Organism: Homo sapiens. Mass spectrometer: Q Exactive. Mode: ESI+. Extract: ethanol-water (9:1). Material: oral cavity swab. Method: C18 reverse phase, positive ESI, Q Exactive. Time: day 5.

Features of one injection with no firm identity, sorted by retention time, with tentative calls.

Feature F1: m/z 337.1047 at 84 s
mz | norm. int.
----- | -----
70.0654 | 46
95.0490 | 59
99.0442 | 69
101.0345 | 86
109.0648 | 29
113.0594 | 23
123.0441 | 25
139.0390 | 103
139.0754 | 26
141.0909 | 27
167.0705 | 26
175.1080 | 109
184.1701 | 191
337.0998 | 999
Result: Small ions: 70.0654 C4H8N+.

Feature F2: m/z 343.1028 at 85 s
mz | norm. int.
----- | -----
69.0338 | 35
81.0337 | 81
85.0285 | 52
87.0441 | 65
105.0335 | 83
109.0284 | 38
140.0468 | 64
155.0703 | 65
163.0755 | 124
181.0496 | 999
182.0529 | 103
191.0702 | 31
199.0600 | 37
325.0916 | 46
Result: [M+H-H2O]+ of C15H20O10; a weak lead is COc1cc(C(=O)OCC2OC(O)C(O)C(O)C2O)cc(OC)c1O or something close to it.
Possible structures (probability): COc1cc(C(=O)OCC2OC(O)C(O)C(O)C2O)cc(OC)c1O as [M+H-H2O]+ 0.55; Benzoic acid + 1O, 2MeO, O-Hex, COc1cc(C(=O)OC2OC(CO)C(O)C(O)C2O)cc(OC)c1O as [M+H-H2O]+ 0.09; COc1cc2cc(OC)c1OC1OC(COC2=O)C(O)C(O)C1O as [M+H]+ 0.03; none of these 0.33
Annotated peaks: 81.0337 C5H5O+; 85.0285 C4H5O2+; 87.0441 C4H7O2+; 105.0335 C7H5O+; 155.0703 C8H11O3+; 163.0755 C10H11O2+; 181.0496 C9H9O4+; 325.0916 C15H17O8+ loss of H2O

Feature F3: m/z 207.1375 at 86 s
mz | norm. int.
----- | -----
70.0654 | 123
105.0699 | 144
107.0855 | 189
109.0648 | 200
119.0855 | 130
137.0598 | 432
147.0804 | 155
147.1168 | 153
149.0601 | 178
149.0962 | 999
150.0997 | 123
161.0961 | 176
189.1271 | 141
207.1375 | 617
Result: Mass differences fit H2O to 189.1271, C2H6O to 161.0961, C2H4O2 to 147.1168. Small ions: 147.1168 C11H15+, 119.0855 C9H11+, 107.0855 C8H11+, 105.0699 C8H9+, 70.0654 C4H8N+.

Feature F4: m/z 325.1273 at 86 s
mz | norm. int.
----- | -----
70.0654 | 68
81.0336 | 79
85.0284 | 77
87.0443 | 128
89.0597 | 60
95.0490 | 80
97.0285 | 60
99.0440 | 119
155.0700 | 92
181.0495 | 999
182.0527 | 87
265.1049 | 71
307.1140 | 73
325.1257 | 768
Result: Tentative composition C14H22NaO7+. This scan alone may not settle the call.
Annotated peaks: 81.0336 C5H5O+; 85.0284 C4H5O2+; 87.0443 C4H7O2+; 89.0597 C4H9O2+; 95.0490 C6H7O+; 97.0285 C5H5O2+; 99.0440 C5H7O2+; 155.0700 C8H11O3+; 181.0495 C9H9O4+; 265.1049 C12H18NaO5+ loss of C2H4O2; 307.1140 C14H20NaO6+ loss of H2O; 325.1257 C14H22NaO7+ precursor

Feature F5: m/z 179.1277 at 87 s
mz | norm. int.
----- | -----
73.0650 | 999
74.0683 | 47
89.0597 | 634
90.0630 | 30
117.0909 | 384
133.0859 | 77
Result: [M+H]+ of C8H18O4; a weak lead is 2-[2-(2-Ethoxyethoxy)ethoxy]ethanol, CCOCCOCCOCCO or something close to it. Class: Organooxygen compounds.
Possible structures for C8H18O4 [M+H]+ (probability): 2-[2-(2-Ethoxyethoxy)ethoxy]ethanol, CCOCCOCCOCCO 0.42; none of these 0.58
Annotated peaks: 73.0650 C4H9O+; 89.0597 C4H9O2+ loss of C4H10O2; 117.0909 C6H13O2+ loss of C2H6O2; 133.0859 C6H13O3+ loss of C2H6O

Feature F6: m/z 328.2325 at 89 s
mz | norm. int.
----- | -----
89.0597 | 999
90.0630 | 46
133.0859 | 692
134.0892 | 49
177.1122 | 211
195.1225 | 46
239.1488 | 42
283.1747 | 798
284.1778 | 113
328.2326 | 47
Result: [M+NH4]+ of C14H30O7; best candidate, uncertain: CCOCCOCCOCCOCCOCCOCCO.
Possible structures for C14H30O7 [M+NH4]+ (probability): CCOCCOCCOCCOCCOCCOCCO 0.63; none of these 0.37
Annotated peaks: 89.0597 C4H9O2+; 133.0859 C6H13O3+; 177.1122 C8H17O4+; 195.1225 C8H19O5+; 239.1488 C10H23O6+ loss of C4H11NO; 283.1747 C12H27O7+ loss of C2H7N; 328.2326 C14H34NO7+ precursor

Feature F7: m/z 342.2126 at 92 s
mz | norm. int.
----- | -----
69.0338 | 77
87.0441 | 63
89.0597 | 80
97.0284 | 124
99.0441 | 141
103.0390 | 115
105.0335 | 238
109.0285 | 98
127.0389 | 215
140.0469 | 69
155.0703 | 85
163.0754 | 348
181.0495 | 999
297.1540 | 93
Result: C14H32NO8+; most likely C14H28O8 as [M+NH4]+. No structure assigned. This scan alone may not settle the call.
Annotated peaks: 69.0338 C4H5O+; 87.0441 C4H7O2+; 89.0597 C4H9O2+; 97.0284 C5H5O2+; 99.0441 C5H7O2+; 103.0390 C4H7O3+; 105.0335 C7H5O+; 109.0285 C6H5O2+; 127.0389 C6H7O3+; 155.0703 C8H11O3+; 163.0754 C10H11O2+; 181.0495 C9H9O4+; 297.1540 C12H25O8+ loss of C2H7N

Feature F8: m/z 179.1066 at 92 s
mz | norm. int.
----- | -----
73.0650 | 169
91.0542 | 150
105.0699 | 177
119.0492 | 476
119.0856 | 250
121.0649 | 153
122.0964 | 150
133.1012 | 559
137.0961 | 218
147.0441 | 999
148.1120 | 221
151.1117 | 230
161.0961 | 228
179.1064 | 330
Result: Ion formula C11H15O2+; adduct and structure open.
Annotated peaks: 73.0650 C4H9O+; 91.0542 C7H7+ loss of C4H8O2; 105.0699 C8H9+ loss of C3H6O2; 119.0492 C8H7O+ loss of C3H8O; 119.0856 C9H11+ loss of C2H4O2; 121.0649 C8H9O+ loss of C3H6O; 133.1012 C10H13+ loss of CH2O2; 137.0961 C9H13O+ loss of C2H2O; 151.1117 C10H15O+ loss of CO; 161.0961 C11H13O+ loss of H2O; 179.1064 C11H15O2+ precursor

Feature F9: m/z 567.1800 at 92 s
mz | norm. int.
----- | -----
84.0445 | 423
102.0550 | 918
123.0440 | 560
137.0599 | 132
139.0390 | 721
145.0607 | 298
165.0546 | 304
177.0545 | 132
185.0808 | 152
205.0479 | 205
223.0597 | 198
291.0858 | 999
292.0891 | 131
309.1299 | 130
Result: Small ions: 102.0550 C4H8NO2+, 84.0445 C4H6NO+. Candidate ion formulas, none certain: C18H36N2O16P+, score 0.16.

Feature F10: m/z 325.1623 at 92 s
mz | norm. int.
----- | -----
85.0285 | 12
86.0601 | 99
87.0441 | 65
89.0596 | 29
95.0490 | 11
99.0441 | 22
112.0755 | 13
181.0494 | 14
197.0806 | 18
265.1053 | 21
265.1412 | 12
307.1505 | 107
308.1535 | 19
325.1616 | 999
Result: C15H26NaO6+; most likely C15H26O6 as [M+Na]+. No structure assigned.
Annotated peaks: 85.0285 C4H5O2+; 87.0441 C4H7O2+; 89.0596 C4H9O2+; 95.0490 C6H7O+; 99.0441 C5H7O2+; 197.0806 C10H13O4+; 265.1053 C12H18NaO5+ loss of C3H8O; 265.1412 C13H22NaO4+ loss of C2H4O2; 307.1505 C15H24NaO5+ loss of H2O; 325.1616 C15H26NaO6+ precursor

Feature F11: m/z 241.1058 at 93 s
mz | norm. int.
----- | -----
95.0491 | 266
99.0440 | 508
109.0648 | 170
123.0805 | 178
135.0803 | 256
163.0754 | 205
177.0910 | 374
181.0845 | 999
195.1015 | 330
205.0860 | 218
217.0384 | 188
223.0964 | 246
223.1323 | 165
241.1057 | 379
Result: C12H17O5+; most likely C12H16O5 as [M+H]+. No structure assigned.
Annotated peaks: 95.0491 C6H7O+; 99.0440 C5H7O2+; 109.0648 C7H9O+; 163.0754 C10H11O2+ loss of C2H6O3; 177.0910 C11H13O2+ loss of CH2O2 + H2O; 195.1015 C11H15O3+ loss of CH2O2; 205.0860 C12H13O3+ loss of 2 H2O; 223.0964 C12H15O4+ loss of H2O; 241.1057 C12H17O5+ precursor

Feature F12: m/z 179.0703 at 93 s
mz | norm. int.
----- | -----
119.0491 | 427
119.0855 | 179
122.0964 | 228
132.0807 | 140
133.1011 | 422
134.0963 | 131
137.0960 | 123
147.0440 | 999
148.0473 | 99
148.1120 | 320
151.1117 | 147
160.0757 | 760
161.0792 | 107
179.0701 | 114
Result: Ion formula C10H11O3+; adduct and structure open. This scan alone may not settle the call.

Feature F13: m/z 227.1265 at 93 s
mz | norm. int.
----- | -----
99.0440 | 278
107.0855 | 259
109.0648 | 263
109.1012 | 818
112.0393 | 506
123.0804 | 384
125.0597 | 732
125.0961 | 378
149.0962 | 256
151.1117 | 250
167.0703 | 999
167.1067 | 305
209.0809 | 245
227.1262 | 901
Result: Ion formula C12H19O4+; adduct and structure open. This scan alone may not settle the call.
Annotated peaks: 99.0440 C5H7O2+; 107.0855 C8H11+; 109.0648 C7H9O+; 109.1012 C8H13+; 125.0597 C7H9O2+; 149.0962 C10H13O+ loss of C2H6O3; 151.1117 C10H15O+ loss of C2H4O3; 167.0703 C9H11O3+ loss of C3H8O; 167.1067 C10H15O2+ loss of C2H4O2; 227.1262 C12H19O4+ precursor

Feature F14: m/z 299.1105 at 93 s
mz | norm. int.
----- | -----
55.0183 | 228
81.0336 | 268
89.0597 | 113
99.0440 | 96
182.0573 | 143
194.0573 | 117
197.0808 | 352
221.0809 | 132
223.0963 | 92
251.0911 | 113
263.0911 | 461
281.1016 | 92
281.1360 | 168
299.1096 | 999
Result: Mass differences fit H2O to 281.1016, 2 H2O to 263.0911. Small ions: 89.0597 C4H9O2+, 55.0183 C3H3O+.

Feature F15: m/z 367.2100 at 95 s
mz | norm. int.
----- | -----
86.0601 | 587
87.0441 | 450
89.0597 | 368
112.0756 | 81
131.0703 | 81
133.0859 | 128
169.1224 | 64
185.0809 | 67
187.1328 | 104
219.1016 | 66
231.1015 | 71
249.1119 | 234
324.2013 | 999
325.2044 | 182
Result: Small ions: 89.0597 C4H9O2+, 87.0441 C4H7O2+, 86.0601 C4H8NO+.

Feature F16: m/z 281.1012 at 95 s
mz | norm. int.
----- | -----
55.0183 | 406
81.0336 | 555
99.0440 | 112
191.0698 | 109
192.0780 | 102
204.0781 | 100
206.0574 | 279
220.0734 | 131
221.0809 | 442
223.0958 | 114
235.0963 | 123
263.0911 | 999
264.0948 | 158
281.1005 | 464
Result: Tentative composition C12H18NaO6+. This ion alone may not settle the call.
Annotated peaks: 55.0183 C3H3O+; 81.0336 C5H5O+; 99.0440 C5H7O2+; 191.0698 C11H11O3+ loss of CH7NaO3; 192.0780 C11H12O3+•; 221.0809 C12H13O4+ loss of H5NaO2; 223.0958 C12H15O4+ loss of H3NaO2; 281.1005 C12H18NaO6+ precursor

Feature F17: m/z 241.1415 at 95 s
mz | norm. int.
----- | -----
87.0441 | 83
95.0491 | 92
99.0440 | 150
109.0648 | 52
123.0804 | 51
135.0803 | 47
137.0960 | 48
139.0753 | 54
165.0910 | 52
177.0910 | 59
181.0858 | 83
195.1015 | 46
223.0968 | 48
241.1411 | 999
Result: Candidate ion formulas, none certain: C13H21O4+, score 0.75. The first would be C13H20O4 as [M+H]+. Assuming C13H21O4+: assigned ions: 195.1015 C11H15O3+, 181.0858 C10H13O3+, 177.0910 C11H13O2+, 165.0910 C10H13O2+, 139.0753 C8H11O2+, 137.0960 C9H13O+, 109.0648 C7H9O+, 99.0440 C5H7O2+, 95.0491 C6H7O+, 87.0441 C4H7O2+.

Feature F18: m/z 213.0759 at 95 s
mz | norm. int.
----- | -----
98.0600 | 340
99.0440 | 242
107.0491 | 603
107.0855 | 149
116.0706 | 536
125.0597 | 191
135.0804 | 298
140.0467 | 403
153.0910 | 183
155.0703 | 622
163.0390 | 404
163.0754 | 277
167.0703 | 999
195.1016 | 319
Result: [M+H]+ of C10H12O5; best candidate, uncertain: Danielone, COc1cc(C(=O)CO)cc(OC)c1O.
Possible structures for C10H12O5 [M+H]+ (probability): Danielone, COc1cc(C(=O)CO)cc(OC)c1O 0.65; none of these 0.35
Annotated peaks: 99.0440 C5H7O2+; 107.0491 C7H7O+; 107.0855 C8H11+; 125.0597 C7H9O2+ loss of C3H4O3; 140.0467 C7H8O3+•; 155.0703 C8H11O3+ loss of C2H2O2; 163.0390 C9H7O3+ loss of CH6O2; 167.0703 C9H11O3+ loss of CH2O2

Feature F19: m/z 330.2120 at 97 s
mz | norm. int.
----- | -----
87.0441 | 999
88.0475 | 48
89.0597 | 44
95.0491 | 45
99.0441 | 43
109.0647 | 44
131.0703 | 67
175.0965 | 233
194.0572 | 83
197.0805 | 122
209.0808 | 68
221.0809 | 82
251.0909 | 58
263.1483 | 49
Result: Tentative composition C13H32NO8+. This ion alone may not settle the call.
Annotated peaks: 87.0441 C4H7O2+; 89.0597 C4H9O2+; 95.0491 C6H7O+; 99.0441 C5H7O2+; 109.0647 C7H9O+; 131.0703 C6H11O3+; 175.0965 C8H15O4+; 263.1483 C12H23O6+ loss of CH9NO2

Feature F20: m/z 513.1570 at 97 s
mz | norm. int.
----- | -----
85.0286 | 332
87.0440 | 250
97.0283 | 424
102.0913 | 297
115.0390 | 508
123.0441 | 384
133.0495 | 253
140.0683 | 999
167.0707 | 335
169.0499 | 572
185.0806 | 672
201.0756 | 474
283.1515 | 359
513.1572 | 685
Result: C21H30NaO13+; most likely C21H30O13 as [M+Na]+. No structure assigned. This scan alone may not settle the call.
Possible structures for C21H30O13 [M+Na]+ (probability): COc1cc(CO)cc(OC)c1OC1OC(COC(=O)CC(C)(O)CC(=O)O)C(O)C(O)C1O (in silico) 0.14; COc1cc(OC2OC(COC(=O)CC(C)(O)CC(=O)O)C(O)C(O)C2O)cc(OC)c1OC (in silico) 0.06; none of these 0.80
Annotated peaks: 85.0286 C4H5O2+; 87.0440 C4H7O2+; 97.0283 C5H5O2+; 115.0390 C5H7O3+; 123.0441 C7H7O2+; 133.0495 C5H9O4+; 167.0707 C9H11O3+; 169.0499 C8H9O4+; 185.0806 C9H13O4+; 201.0756 C9H13O5+; 283.1515 C13H24NaO5+; 513.1572 C21H30NaO13+ precursor

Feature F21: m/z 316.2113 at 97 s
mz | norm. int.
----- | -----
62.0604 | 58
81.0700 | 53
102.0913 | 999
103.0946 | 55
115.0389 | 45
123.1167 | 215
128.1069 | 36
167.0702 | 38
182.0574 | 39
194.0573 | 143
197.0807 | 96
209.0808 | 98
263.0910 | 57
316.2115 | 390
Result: C16H30NO5+; most likely C16H29NO5 as [M+H]+. No structure assigned. This scan alone may not settle the call.
Possible structures for C16H29NO5 [M+H]+ (probability): COC(=O)CCC(=O)OCCN1C(C)(C)CC(O)CC1(C)C 0.40; C=C(CC(=O)OC)OOCCN1C(C)(C)CC(O)CC1(C)C 0.04; none of these 0.56
Annotated peaks: 62.0604 C2H8NO+; 81.0700 C6H9+; 102.0913 C5H12NO+; 115.0389 C5H7O3+; 123.1167 C9H15+; 316.2115 C16H30NO5+ precursor

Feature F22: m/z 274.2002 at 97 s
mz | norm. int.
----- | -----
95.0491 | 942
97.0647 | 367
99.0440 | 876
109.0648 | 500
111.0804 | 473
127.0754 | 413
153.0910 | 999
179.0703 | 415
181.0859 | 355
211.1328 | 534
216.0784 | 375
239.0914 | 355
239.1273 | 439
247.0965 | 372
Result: Tentative composition C14H28NO4+. This scan alone may not settle the call.
Annotated peaks: 95.0491 C6H7O+; 97.0647 C6H9O+; 99.0440 C5H7O2+; 109.0648 C7H9O+; 111.0804 C7H11O+; 127.0754 C7H11O2+; 211.1328 C12H19O3+ loss of C2H9NO

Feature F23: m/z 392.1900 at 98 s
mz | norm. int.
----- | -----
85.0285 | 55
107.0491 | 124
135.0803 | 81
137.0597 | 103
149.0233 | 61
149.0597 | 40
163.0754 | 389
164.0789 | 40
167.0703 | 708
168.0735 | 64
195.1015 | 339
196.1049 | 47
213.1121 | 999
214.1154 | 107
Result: [M+NH4]+ of C17H26O9; a weak lead is Dihydrosyringin, COc1cc(CCCO)cc(OC)c1OC1OC(CO)C(O)C(O)C1O or something close to it. Class: Organooxygen compounds.
Possible structures for C17H26O9 [M+NH4]+ (probability): Dihydrosyringin, COc1cc(CCCO)cc(OC)c1OC1OC(CO)C(O)C(O)C1O 0.62; none of these 0.38
Annotated peaks: 85.0285 C4H5O2+; 107.0491 C7H7O+; 137.0597 C8H9O2+; 149.0233 C8H5O3+; 163.0754 C10H11O2+; 167.0703 C9H11O3+; 195.1015 C11H15O3+; 213.1121 C11H17O4+

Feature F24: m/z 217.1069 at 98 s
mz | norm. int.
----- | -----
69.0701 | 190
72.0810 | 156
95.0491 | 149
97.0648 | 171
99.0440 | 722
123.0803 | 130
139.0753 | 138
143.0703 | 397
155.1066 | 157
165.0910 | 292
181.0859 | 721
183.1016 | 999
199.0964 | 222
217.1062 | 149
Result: C10H17O5+; most likely C10H16O5 as [M+H]+. No structure assigned. This scan alone may not settle the call.
Annotated peaks: 69.0701 C5H9+; 95.0491 C6H7O+; 97.0648 C6H9O+; 99.0440 C5H7O2+; 139.0753 C8H11O2+ loss of C2H6O3; 143.0703 C7H11O3+ loss of C3H6O2; 155.1066 C9H15O2+ loss of CH2O3; 181.0859 C10H13O3+ loss of 2 H2O; 199.0964 C10H15O4+ loss of H2O; 217.1062 C10H17O5+ precursor

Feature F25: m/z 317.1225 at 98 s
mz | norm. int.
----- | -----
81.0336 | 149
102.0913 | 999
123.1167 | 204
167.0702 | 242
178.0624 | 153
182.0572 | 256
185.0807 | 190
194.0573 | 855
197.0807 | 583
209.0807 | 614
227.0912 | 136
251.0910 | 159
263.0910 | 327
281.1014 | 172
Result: C14H21O8+; most likely C14H20O8 as [M+H]+. No structure assigned.
Annotated peaks: 81.0336 C5H5O+; 123.1167 C9H15+; 167.0702 C9H11O3+; 178.0624 C10H10O3+•; 182.0572 C9H10O4+•; 185.0807 C9H13O4+; 194.0573 C10H10O4+•; 197.0807 C10H13O4+; 209.0807 C11H13O4+; 227.0912 C11H15O5+ loss of C3H6O3; 251.0910 C13H15O5+ loss of CH6O3; 263.0910 C14H15O5+ loss of 3 H2O; 281.1014 C14H17O6+ loss of 2 H2O

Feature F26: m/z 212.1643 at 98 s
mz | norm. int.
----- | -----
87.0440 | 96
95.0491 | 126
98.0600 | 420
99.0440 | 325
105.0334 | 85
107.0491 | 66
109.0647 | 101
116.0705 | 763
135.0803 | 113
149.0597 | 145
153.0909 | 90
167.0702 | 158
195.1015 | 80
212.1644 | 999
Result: C12H22NO2+; most likely C12H21NO2 as [M+H]+. No structure assigned.
Annotated peaks: 87.0440 C4H7O2+; 95.0491 C6H7O+; 98.0600 C5H8NO+; 99.0440 C5H7O2+; 105.0334 C7H5O+; 107.0491 C7H7O+; 109.0647 C7H9O+; 116.0705 C5H10NO2+ loss of C7H12; 153.0909 C9H13O2+ loss of C3H9N; 212.1644 C12H22NO2+ precursor

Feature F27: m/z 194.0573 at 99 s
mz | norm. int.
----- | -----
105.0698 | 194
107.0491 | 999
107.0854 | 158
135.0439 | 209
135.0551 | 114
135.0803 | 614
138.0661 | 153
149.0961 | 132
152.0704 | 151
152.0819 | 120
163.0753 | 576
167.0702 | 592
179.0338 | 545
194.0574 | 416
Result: No annotation.

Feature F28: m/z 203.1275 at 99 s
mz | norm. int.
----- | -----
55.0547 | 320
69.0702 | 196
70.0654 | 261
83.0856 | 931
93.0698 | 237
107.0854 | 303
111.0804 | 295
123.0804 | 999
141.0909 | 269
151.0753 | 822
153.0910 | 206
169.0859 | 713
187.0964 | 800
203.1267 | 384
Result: Small ions: 83.0856 C6H11+, 70.0654 C4H8N+, 69.0702 C5H9+, 55.0547 C4H7+.

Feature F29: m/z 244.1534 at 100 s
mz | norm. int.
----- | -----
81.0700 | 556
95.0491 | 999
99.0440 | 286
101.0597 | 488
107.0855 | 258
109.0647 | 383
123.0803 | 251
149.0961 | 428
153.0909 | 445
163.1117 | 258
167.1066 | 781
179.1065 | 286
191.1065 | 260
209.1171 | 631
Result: C12H22NO4+; most likely C12H18O4 as [M+NH4]+. No structure assigned.
Annotated peaks: 81.0700 C6H9+; 95.0491 C6H7O+; 99.0440 C5H7O2+; 101.0597 C5H9O2+; 107.0855 C8H11+; 109.0647 C7H9O+; 149.0961 C10H13O+ loss of C2H9NO3; 153.0909 C9H13O2+ loss of C3H9NO2; 163.1117 C11H15O+ loss of CH7NO3; 167.1066 C10H15O2+ loss of C2H7NO2; 179.1065 C11H15O2+ loss of CH7NO2; 191.1065 C12H15O2+ loss of 2 H2O + NH3; 209.1171 C12H17O3+ loss of H2O + NH3
